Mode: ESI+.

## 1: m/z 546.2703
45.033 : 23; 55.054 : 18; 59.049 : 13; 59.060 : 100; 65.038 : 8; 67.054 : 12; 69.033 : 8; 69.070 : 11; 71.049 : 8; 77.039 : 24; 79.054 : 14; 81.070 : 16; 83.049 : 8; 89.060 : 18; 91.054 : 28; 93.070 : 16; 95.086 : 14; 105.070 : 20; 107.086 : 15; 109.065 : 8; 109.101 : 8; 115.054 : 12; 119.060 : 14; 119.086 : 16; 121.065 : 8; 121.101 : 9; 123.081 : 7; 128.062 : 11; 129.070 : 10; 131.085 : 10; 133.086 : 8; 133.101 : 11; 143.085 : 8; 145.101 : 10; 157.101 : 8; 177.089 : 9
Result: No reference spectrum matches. No confident formula. Fragments with one fitting formula: 157.101 C12H13+, 145.101 C11H13+, 129.070 C10H9+, 123.081 C8H11O+, 121.101 C9H13+, 121.065 C8H9O+, 119.086 C9H11+, 119.060 C7H7N2+, 115.054 C9H7+, 109.101 C8H13+, 109.065 C7H9O+, 107.086 C8H11+, 105.070 C8H9+, 95.086 C7H11+, 93.070 C7H9+, 91.054 C7H7+, 89.060 C4H9O2+, 83.049 C5H7O+, 81.070 C6H9+, 79.054 C6H7+, 77.039 C6H5+, 71.049 C4H7O+, 69.070 C5H9+, 69.033 C4H5O+, 67.054 C5H7+, 65.038 C5H5+, 59.060 C2H7N2+, 59.049 C3H7O+, 55.054 C4H7+, 45.033 C2H5O+. Commonly read as 91.054 (benzyl or tropylium), 89.060 (polyethylene glycol unit), though other structures fit. Elutes at 10.6 min.

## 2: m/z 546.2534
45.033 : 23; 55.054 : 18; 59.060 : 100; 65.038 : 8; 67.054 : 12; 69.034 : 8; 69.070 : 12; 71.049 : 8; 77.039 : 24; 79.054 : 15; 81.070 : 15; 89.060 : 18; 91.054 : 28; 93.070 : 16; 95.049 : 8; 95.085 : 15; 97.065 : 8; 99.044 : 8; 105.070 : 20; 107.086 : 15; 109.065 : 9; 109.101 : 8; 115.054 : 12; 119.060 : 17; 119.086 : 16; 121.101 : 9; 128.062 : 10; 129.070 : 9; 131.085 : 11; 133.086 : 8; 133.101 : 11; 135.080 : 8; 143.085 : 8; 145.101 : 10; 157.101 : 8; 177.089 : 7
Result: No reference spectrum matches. No confident formula. Fragments with one fitting formula: 157.101 C12H13+, 145.101 C11H13+, 143.085 C11H11+, 135.080 C9H11O+, 131.085 C10H11+, 129.070 C10H9+, 121.101 C9H13+, 119.086 C9H11+, 119.060 C7H7N2+, 115.054 C9H7+, 109.101 C8H13+, 109.065 C7H9O+, 107.086 C8H11+, 105.070 C8H9+, 99.044 C5H7O2+, 97.065 C6H9O+, 95.085 C7H11+, 95.049 C6H7O+, 93.070 C7H9+, 91.054 C7H7+, 89.060 C4H9O2+, 81.070 C6H9+, 79.054 C6H7+, 77.039 C6H5+, 71.049 C4H7O+, 69.070 C5H9+, 69.034 C4H5O+, 67.054 C5H7+, 65.038 C5H5+, 59.060 C2H7N2+, 55.054 C4H7+, 45.033 C2H5O+. Commonly read as 91.054 (benzyl or tropylium), 89.060 (polyethylene glycol unit), though other structures fit. Elutes at 10.6 min.

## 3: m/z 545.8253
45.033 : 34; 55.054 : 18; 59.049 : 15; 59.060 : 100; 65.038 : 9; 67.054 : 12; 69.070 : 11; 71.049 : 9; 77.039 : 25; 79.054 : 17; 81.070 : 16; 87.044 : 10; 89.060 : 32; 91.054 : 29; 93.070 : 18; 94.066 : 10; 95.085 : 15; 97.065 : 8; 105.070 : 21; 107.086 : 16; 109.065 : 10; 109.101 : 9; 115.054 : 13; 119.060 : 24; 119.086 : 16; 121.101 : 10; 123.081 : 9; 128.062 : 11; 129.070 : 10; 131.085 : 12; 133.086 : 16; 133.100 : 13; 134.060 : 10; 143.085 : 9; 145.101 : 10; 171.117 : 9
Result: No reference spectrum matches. No confident formula. Fragments with one fitting formula: 171.117 C13H15+, 145.101 C11H13+, 129.070 C10H9+, 123.081 C8H11O+, 121.101 C9H13+, 119.086 C9H11+, 119.060 C7H7N2+, 115.054 C9H7+, 109.101 C8H13+, 109.065 C7H9O+, 107.086 C8H11+, 105.070 C8H9+, 97.065 C6H9O+, 95.085 C7H11+, 94.066 C6H8N+, 93.070 C7H9+, 91.054 C7H7+, 89.060 C4H9O2+, 87.044 C4H7O2+, 81.070 C6H9+, 79.054 C6H7+, 77.039 C6H5+, 71.049 C4H7O+, 69.070 C5H9+, 67.054 C5H7+, 65.038 C5H5+, 59.060 C2H7N2+, 59.049 C3H7O+, 55.054 C4H7+, 45.033 C2H5O+. Commonly read as 91.054 (benzyl or tropylium), 89.060 (polyethylene glycol unit), though other structures fit. Elutes at 10.6 min.

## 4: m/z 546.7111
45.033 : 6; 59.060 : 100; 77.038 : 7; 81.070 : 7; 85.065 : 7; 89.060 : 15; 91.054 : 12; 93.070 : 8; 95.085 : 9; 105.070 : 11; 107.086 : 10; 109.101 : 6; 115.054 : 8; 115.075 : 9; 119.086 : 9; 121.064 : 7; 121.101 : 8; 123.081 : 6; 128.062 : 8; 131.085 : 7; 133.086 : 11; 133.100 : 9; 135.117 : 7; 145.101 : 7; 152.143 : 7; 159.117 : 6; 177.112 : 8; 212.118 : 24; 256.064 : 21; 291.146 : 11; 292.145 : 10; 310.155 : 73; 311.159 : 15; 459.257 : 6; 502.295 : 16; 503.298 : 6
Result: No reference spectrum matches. No confident formula. Fragments with one fitting formula: 159.117 C12H15+, 152.143 C10H18N+, 145.101 C11H13+, 135.117 C10H15+, 123.081 C8H11O+, 121.101 C9H13+, 119.086 C9H11+, 115.075 C6H11O2+, 115.054 C9H7+, 109.101 C8H13+, 107.086 C8H11+, 105.070 C8H9+, 95.085 C7H11+, 93.070 C7H9+, 91.054 C7H7+, 89.060 C4H9O2+, 85.065 C5H9O+, 81.070 C6H9+, 77.038 C6H5+, 59.060 C2H7N2+. Elutes at 10.7 min.

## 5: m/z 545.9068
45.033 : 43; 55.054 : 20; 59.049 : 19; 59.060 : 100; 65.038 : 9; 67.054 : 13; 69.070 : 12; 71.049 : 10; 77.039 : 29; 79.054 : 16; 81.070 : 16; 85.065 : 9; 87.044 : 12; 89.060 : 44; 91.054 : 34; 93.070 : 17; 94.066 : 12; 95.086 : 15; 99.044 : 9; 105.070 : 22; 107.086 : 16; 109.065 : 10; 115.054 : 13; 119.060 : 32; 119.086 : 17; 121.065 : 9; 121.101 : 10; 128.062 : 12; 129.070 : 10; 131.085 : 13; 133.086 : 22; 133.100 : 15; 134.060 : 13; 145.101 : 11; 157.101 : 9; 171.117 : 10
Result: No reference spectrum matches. No confident formula. Fragments with one fitting formula: 171.117 C13H15+, 145.101 C11H13+, 129.070 C10H9+, 121.101 C9H13+, 121.065 C8H9O+, 119.086 C9H11+, 119.060 C7H7N2+, 115.054 C9H7+, 109.065 C7H9O+, 107.086 C8H11+, 105.070 C8H9+, 99.044 C5H7O2+, 95.086 C7H11+, 94.066 C6H8N+, 93.070 C7H9+, 91.054 C7H7+, 89.060 C4H9O2+, 87.044 C4H7O2+, 85.065 C5H9O+, 81.070 C6H9+, 79.054 C6H7+, 77.039 C6H5+, 71.049 C4H7O+, 69.070 C5H9+, 67.054 C5H7+, 65.038 C5H5+, 59.060 C2H7N2+, 59.049 C3H7O+, 55.054 C4H7+, 45.033 C2H5O+. Commonly read as 91.054 (benzyl or tropylium), 89.060 (polyethylene glycol unit), though other structures fit. Elutes at 10.7 min.

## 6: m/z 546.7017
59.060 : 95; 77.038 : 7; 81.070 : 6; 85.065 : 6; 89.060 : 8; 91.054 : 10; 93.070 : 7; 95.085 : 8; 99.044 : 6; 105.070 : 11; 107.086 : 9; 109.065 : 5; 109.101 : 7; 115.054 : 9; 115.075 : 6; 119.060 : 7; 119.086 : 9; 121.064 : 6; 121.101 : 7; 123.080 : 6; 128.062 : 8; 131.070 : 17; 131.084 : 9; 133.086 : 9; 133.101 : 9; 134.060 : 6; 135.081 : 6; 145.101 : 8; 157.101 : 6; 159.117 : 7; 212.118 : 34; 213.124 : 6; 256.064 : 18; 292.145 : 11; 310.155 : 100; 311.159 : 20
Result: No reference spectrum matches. No confident formula. Fragments with one fitting formula: 159.117 C12H15+, 157.101 C12H13+, 145.101 C11H13+, 135.081 C9H11O+, 131.070 C6H11O3+, 123.080 C8H11O+, 121.101 C9H13+, 119.086 C9H11+, 119.060 C7H7N2+, 115.075 C6H11O2+, 115.054 C9H7+, 109.101 C8H13+, 109.065 C7H9O+, 107.086 C8H11+, 105.070 C8H9+, 99.044 C5H7O2+, 95.085 C7H11+, 93.070 C7H9+, 91.054 C7H7+, 89.060 C4H9O2+, 85.065 C5H9O+, 81.070 C6H9+, 77.038 C6H5+, 59.060 C2H7N2+. Elutes at 10.8 min.

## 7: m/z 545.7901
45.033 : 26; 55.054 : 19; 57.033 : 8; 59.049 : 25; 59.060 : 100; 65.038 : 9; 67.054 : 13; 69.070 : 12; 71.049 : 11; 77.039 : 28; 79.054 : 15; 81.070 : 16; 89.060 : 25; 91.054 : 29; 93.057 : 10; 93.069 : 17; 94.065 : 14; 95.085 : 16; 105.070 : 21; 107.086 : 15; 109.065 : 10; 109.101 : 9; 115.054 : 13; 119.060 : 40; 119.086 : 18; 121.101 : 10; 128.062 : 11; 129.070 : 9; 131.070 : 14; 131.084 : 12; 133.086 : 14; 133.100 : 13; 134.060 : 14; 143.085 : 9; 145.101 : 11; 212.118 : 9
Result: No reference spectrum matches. No confident formula. Fragments with one fitting formula: 145.101 C11H13+, 143.085 C11H11+, 131.070 C6H11O3+, 129.070 C10H9+, 121.101 C9H13+, 119.086 C9H11+, 119.060 C7H7N2+, 115.054 C9H7+, 109.101 C8H13+, 109.065 C7H9O+, 107.086 C8H11+, 105.070 C8H9+, 95.085 C7H11+, 94.065 C6H8N+, 91.054 C7H7+, 89.060 C4H9O2+, 81.070 C6H9+, 79.054 C6H7+, 77.039 C6H5+, 71.049 C4H7O+, 69.070 C5H9+, 67.054 C5H7+, 65.038 C5H5+, 59.060 C2H7N2+, 59.049 C3H7O+, 57.033 C3H5O+, 55.054 C4H7+, 45.033 C2H5O+. Commonly read as 91.054 (benzyl or tropylium), 89.060 (polyethylene glycol unit), though other structures fit. Elutes at 10.8 min.

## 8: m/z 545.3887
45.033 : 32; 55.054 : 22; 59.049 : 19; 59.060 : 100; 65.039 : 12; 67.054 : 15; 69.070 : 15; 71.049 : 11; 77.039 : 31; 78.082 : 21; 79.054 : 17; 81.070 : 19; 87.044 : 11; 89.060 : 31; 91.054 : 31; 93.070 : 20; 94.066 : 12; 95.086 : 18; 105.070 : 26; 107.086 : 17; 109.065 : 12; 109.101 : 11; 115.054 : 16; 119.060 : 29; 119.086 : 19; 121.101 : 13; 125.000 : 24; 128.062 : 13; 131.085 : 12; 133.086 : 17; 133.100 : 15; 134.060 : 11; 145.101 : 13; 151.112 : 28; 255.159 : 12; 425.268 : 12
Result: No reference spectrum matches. No confident formula. Fragments with one fitting formula: 151.112 C10H15O+, 145.101 C11H13+, 121.101 C9H13+, 119.086 C9H11+, 119.060 C7H7N2+, 115.054 C9H7+, 109.101 C8H13+, 109.065 C7H9O+, 107.086 C8H11+, 105.070 C8H9+, 95.086 C7H11+, 94.066 C6H8N+, 93.070 C7H9+, 91.054 C7H7+, 89.060 C4H9O2+, 87.044 C4H7O2+, 81.070 C6H9+, 79.054 C6H7+, 77.039 C6H5+, 71.049 C4H7O+, 69.070 C5H9+, 67.054 C5H7+, 65.039 C5H5+, 59.060 C2H7N2+, 59.049 C3H7O+, 55.054 C4H7+, 45.033 C2H5O+. Commonly read as 91.054 (benzyl or tropylium), 89.060 (polyethylene glycol unit), though other structures fit. Elutes at 10.8 min.

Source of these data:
Study organism: Water
Sample: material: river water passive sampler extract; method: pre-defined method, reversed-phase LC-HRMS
